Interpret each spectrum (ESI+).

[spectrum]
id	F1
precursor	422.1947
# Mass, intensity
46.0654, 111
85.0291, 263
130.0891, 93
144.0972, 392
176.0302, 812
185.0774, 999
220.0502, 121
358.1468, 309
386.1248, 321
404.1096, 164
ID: Fragments with one fitting formula: 85.0291 C4H5O2+, 46.0654 C2H8N+. No formula scored well. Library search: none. Retention time: 366 s.

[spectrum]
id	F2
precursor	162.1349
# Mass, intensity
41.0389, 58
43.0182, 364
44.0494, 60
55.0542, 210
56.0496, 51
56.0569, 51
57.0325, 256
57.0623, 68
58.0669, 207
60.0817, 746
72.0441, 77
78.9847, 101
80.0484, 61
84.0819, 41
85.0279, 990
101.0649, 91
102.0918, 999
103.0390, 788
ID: No formula scored well. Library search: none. Retention time: 367 s.

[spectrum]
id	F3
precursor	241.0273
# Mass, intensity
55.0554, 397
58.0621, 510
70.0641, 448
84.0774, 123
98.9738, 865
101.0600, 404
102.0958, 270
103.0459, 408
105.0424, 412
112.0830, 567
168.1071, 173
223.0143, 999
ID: Fragments with one fitting formula: 55.0554 C4H7+. No formula scored well. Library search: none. Retention time: 367 s.

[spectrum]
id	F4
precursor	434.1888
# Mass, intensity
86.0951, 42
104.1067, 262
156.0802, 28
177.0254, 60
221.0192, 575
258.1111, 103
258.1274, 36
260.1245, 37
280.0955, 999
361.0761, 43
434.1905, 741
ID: Fragments with one fitting formula: 104.1067 C5H14NO+. Candidate ion formulas, none certain: C21H28N3O7+ (92% of fragment height). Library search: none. Retention time: 367 s.

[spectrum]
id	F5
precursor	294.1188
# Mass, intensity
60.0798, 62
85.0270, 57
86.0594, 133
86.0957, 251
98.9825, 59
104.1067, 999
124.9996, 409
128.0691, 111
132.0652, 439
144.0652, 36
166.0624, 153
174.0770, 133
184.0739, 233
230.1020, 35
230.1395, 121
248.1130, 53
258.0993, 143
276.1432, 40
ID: Mass differences fit 2 H2O to 258.0993, C6H10O5 to 132.0652. Fragments with one fitting formula: 104.1067 C5H14NO+, 86.0957 C5H12N+, 86.0594 C4H8NO+, 60.0798 C3H10N+. No formula scored well. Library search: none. Retention time: 368 s.

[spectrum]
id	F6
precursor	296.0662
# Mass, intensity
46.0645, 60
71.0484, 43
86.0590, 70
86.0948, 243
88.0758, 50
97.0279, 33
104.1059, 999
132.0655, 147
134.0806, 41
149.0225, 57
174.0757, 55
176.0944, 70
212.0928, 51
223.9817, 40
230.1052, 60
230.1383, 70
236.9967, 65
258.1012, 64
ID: Fragments with one fitting formula: 104.1059 C5H14NO+, 86.0948 C5H12N+, 86.0590 C4H8NO+, 46.0645 C2H8N+. Candidate ion formulas, none certain: C12H14N3O4S+ (83% of fragment height). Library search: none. Retention time: 368 s.

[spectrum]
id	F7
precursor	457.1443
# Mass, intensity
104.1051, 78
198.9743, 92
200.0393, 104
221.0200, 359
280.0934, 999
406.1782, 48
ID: Fragments with one fitting formula: 104.1051 C5H14NO+. Candidate ion formulas, none certain: C19H25N2O11+ (85% of fragment height). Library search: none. Retention time: 368 s.

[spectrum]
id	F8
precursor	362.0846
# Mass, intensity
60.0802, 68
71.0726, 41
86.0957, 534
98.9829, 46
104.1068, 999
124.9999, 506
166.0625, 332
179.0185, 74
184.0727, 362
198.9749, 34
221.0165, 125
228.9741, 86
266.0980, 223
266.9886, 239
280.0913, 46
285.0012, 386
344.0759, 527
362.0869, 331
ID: Mass differences fit H2O to 344.0759. Fragments with one fitting formula: 104.1068 C5H14NO+, 86.0957 C5H12N+, 60.0802 C3H10N+. Candidate ion formulas, none certain: C12H21NNaO8S+ (96% of fragment height); C15H17NNaO8+ (94% of fragment height). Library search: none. Retention time: 368 s.

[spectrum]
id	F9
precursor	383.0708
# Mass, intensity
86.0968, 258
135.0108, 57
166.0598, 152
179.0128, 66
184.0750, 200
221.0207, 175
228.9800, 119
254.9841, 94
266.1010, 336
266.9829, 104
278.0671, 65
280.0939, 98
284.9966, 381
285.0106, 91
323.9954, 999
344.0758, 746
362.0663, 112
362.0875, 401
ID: Mass differences fit C3H9N to 323.9954, C6H10O5 to 221.0207. Fragments with one fitting formula: 86.0968 C5H12N+. No formula scored well. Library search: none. Retention time: 368 s.

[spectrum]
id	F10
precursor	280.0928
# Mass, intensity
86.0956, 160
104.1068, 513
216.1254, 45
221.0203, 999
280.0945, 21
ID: Glycero-3-phosphocholine, C[N+](C)(C)CCOP(=O)([O-])OCC(O)CO; C8H20NO6P, [M+Na]+. No standard was run. Retention time: 369 s.

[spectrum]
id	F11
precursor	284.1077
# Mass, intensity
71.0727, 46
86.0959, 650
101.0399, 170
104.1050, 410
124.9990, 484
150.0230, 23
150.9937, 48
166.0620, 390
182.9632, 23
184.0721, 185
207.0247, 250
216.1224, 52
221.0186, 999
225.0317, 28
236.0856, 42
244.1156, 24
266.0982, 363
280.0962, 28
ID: Mass differences fit H2O to 266.0982. Fragments with one fitting formula: 104.1050 C5H14NO+, 86.0959 C5H12N+. No formula scored well. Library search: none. Retention time: 369 s.

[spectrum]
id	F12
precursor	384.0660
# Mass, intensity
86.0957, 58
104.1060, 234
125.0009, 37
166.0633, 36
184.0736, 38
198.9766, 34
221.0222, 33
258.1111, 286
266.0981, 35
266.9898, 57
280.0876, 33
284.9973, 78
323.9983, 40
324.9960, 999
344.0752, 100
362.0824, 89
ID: Mass differences fit C3H9N to 324.9960. Fragments with one fitting formula: 104.1060 C5H14NO+, 86.0957 C5H12N+. No formula scored well. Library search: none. Retention time: 369 s.

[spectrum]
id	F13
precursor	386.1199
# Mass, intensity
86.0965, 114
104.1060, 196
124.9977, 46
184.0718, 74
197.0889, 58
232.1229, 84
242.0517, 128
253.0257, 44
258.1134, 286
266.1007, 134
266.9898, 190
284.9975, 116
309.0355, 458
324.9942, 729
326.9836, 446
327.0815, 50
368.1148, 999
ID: Fragments with one fitting formula: 104.1060 C5H14NO+, 86.0965 C5H12N+. No formula scored well. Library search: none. Retention time: 369 s.

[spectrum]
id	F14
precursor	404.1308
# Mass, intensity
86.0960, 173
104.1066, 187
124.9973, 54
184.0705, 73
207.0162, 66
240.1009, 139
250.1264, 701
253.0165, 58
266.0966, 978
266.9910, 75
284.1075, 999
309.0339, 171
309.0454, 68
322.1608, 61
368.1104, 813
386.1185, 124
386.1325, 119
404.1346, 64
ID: Mass differences fit H2O to 386.1185, 2 H2O to 368.1104. Fragments with one fitting formula: 104.1066 C5H14NO+, 86.0960 C5H12N+. No formula scored well. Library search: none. Retention time: 369 s.

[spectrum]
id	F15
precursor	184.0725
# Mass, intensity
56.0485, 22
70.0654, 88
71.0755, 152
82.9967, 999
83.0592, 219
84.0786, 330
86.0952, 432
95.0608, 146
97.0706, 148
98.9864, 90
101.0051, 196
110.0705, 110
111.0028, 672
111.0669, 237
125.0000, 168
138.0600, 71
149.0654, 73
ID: Mass differences fit C3H9N to 125.0000, H3PO4 to 86.0952. Fragments with one fitting formula: 95.0608 C5H7N2+, 86.0952 C5H12N+, 70.0654 C4H8N+. No formula scored well. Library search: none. Retention time: 370 s.

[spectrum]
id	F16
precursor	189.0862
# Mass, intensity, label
56.0489, 32, 
67.0527, 30, 
70.0650, 47, C4H8N+
72.0444, 47, C3H6NO+
73.0274, 63, C3H5O2+
83.0588, 87, C4H7N2+
84.0432, 134, C4H6NO+
84.0800, 999, C5H10N+
85.0679, 24, 
93.0415, 39, 
97.0764, 32, 
100.0395, 37, 
110.0681, 165, 
114.0566, 31, 
126.0565, 21, 
129.1024, 85, 
130.0858, 106, C6H12NO2+ (CHNO2 lost)
ID: Ion C7H13N2O4+, likely [M+H]+ of C7H12N2O4; structure open. Likely class: Carboxylic acids and derivatives. Estimated probability 0.79. Retention time: 371 s.

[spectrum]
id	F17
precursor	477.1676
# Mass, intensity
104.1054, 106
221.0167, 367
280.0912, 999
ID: Fragments with one fitting formula: 104.1054 C5H14NO+. Candidate ion formulas, none certain: C19H29N2O12+ (94% of fragment height). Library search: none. Retention time: 371 s.

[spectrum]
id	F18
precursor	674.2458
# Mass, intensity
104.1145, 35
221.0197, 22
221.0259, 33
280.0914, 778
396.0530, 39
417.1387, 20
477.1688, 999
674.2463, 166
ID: Candidate ion formulas, none certain: C26H44NO19+ (93% of fragment height). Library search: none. Retention time: 371 s.

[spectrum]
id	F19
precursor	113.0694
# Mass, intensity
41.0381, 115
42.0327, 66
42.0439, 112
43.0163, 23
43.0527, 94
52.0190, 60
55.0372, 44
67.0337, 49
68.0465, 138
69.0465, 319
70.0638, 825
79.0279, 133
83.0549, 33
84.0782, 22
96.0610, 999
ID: Tentative composition C5H9N2O+. Much of the strong signal is not assigned to this ion. Retention time: 371 s.

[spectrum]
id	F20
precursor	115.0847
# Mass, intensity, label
41.0380, 602, C3H5+ (C2H6N2O lost)
43.0255, 142, 
43.0513, 142, 
43.0578, 47, 
45.0319, 582, C2H5O+ (C3H6N2 lost)
55.0515, 590, 
56.0523, 217, 
59.0480, 111, C3H7O+ (C2H4N2 lost)
70.0640, 999, C4H8N+ (CH3NO lost)
ID: Tentative composition C5H11N2O+. Estimated probability 0.62. Retention time: 371 s.
Candidates for C5H10N2O [M+H]+, with the chance of each: 8% 1,3-diazepan-2-one, O=C1NCCCCN1; 3% 3-aminopiperidin-2-one, NC1CCCNC1=O; 89% something else

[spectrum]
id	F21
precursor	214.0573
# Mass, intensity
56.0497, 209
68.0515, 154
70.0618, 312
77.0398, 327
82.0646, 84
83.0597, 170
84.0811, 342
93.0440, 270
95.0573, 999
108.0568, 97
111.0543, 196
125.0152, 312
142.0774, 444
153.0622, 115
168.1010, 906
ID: Fragments with one fitting formula: 56.0497 C3H6N+. No formula scored well. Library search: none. Retention time: 371 s.

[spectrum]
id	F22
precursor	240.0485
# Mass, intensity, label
66.0354, 62, 
72.0434, 54, C3H6NO+
85.0262, 118, C4H5O2+
108.0416, 153, 
136.0392, 999, C7H6NO2+
151.0591, 110, 
154.0461, 63, 
156.0735, 80, 
164.0304, 123, 
164.0367, 114, 
178.0488, 136, C9H8NO3+ (CH2O3 lost)
182.0479, 60, 
196.0525, 63, 
196.0615, 277, C9H10NO4+ (CO2 lost)
207.0309, 165, 
222.0435, 476, 
225.0428, 57, 
240.0475, 537, C10H10NO6+ precursor
ID: Ion C10H10NO6+, likely [M+H]+ of C10H9NO6; structure open. Estimated probability 0.72. Retention time: 371 s.

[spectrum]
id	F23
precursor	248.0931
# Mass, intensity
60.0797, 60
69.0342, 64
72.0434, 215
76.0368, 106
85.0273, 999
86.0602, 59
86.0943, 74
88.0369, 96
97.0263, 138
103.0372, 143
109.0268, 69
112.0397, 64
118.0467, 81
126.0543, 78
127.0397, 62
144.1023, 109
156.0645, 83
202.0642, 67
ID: Candidate ion formulas, none certain: C10H18NO4S+ (91% of fragment height). The first would be C10H17NO4S as [M+H]+. Under C10H18NO4S+: fragments: 156.0645 C7H10NO3+, 144.1023 C7H14NO2+, 127.0397 C6H7O3+, 126.0543 C6H8NO2+, 112.0397 C5H6NO2+, 109.0268 C6H5O2+, 103.0372 C4H7O3+, 97.0263 C5H5O2+, 88.0369 C3H6NO2+, 86.0943 C5H12N+, 86.0602 C4H8NO+, 85.0273 C4H5O2+, 72.0434 C3H6NO+, 69.0342 C4H5O+, 60.0797 C3H10N+. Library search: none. Retention time: 372 s.

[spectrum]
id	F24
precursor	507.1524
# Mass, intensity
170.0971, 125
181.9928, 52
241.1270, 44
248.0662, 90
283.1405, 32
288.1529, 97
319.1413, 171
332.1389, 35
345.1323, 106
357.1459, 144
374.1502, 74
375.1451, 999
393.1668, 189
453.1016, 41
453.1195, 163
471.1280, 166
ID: Mass differences fit 2 H2O to 471.1280, 3 H2O to 453.1195. No formula scored well. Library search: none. Retention time: 372 s.

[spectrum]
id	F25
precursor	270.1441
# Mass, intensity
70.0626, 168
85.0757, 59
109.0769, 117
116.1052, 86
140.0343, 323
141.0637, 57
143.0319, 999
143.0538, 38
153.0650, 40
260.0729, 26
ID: Fragments with one fitting formula: 109.0769 C6H9N2+, 85.0757 C4H9N2+. Candidate ion formulas, none certain: C12H20N3O4+ (80% of fragment height). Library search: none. Retention time: 373 s.

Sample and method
Study design: Metabolites in vinegar were profiled by UPLC-QTOF-MS.
Preparation in this study: UPLC-QTOF-MS of vinegar, positive mode.
Run type: pooled QC
Method: positive mode UPLC-QTOF
Data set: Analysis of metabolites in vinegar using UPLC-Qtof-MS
